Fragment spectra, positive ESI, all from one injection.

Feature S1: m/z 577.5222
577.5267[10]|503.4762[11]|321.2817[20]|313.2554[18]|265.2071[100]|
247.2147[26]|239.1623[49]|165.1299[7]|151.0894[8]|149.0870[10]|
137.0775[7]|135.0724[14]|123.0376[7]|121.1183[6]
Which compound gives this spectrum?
Best ion formula, uncertain: C37H69O4+. This scan alone may not settle the call. Much of the strong signal is not assigned to this ion. It comes off at 28.3 min.

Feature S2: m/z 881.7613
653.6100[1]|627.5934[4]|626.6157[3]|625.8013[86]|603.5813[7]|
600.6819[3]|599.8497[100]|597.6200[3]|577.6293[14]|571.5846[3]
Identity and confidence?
Ion formula C55H102NaO6+; adduct and structure open. This scan alone may not settle the call. Much of the strong signal is not assigned to this ion. It comes off at 28.2 min.

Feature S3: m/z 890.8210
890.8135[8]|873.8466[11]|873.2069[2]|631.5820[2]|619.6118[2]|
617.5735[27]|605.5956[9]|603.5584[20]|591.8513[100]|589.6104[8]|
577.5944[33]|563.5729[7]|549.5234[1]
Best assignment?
Best ion formula, uncertain: C56H108NO6+. This scan alone may not settle the call. Much of the strong signal is not assigned to this ion. It comes off at 28.5 min.

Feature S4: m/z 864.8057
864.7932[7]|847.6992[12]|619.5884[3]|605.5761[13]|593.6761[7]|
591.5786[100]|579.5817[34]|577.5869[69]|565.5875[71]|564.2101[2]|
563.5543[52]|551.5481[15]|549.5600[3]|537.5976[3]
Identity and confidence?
Best ion formula, uncertain: C54H106NO6+. This scan alone may not settle the call. It comes off at 28.6 min.

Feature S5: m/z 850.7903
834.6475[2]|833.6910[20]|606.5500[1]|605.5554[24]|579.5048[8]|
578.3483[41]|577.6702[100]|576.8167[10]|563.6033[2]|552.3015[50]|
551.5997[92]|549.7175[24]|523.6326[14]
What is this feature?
Best ion formula, uncertain: C53H104NO6+. It comes off at 28.2 min.

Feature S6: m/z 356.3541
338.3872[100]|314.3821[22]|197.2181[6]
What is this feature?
Ion formula C22H46NO2+; adduct and structure open. Much of the strong signal is not assigned to this ion. It comes off at 28.5 min.

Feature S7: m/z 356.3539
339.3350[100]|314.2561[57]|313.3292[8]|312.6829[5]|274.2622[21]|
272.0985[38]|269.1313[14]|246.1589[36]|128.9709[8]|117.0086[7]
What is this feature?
Best ion formula, uncertain: C22H46NO2+. Much of the strong signal is not assigned to this ion. It comes off at 28.4 min.

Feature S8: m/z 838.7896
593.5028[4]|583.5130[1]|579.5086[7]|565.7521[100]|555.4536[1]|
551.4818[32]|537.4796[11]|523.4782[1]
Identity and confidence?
Best ion formula, uncertain: C52H104NO6+. It comes off at 28.5 min.

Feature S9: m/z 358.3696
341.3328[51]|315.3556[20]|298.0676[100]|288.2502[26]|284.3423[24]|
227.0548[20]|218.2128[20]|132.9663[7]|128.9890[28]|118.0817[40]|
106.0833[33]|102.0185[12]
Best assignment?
Ion formula C22H48NO2+; adduct and structure open. Much of the strong signal is not assigned to this ion. It comes off at 28.5 min.

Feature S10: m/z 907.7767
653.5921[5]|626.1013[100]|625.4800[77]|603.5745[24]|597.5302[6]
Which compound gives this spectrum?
Best ion formula, uncertain: C57H104NaO6+. It comes off at 28.2 min.

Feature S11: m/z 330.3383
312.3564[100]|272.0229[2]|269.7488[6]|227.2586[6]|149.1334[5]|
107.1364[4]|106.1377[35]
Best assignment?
Likely formula C20H40O2 ([M+NH4]+, ion C20H44NO2+). Much of the strong signal is not assigned to this ion. It comes off at 28.4 min.

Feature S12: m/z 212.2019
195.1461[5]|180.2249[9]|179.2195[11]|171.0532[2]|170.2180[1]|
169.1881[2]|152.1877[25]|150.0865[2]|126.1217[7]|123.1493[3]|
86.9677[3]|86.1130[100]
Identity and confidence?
Best ion formula, uncertain: C13H26NO+. Much of the strong signal is not assigned to this ion. It comes off at 28.4 min.

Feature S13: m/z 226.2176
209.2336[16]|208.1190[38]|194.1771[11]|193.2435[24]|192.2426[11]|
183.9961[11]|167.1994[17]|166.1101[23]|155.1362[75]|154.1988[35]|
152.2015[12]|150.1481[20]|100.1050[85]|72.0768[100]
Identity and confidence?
Best ion formula, uncertain: C14H28NO+. This scan alone may not settle the call. Much of the strong signal is not assigned to this ion. It comes off at 28.4 min.

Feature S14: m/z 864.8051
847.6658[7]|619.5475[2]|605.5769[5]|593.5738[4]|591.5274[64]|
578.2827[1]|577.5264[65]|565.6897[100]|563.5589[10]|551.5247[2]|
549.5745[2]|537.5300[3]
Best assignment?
Ion formula C54H106NO6+; adduct and structure open. It comes off at 28.4 min.

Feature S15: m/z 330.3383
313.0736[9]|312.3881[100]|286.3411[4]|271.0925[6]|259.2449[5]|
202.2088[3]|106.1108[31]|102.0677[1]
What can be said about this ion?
Ion formula C20H44NO2+; adduct and structure open. Much of the strong signal is not assigned to this ion. It comes off at 28.5 min.

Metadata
Species: Homo sapiens
Acquired on: LTQ Orbitrap Velos
Preparation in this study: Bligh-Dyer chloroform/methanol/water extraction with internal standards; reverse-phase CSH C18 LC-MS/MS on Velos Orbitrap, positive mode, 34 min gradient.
Time: 48 h
Treatment: viral protein orf10 plasmid
Material: cells
Strain: HEK293T
Dataset: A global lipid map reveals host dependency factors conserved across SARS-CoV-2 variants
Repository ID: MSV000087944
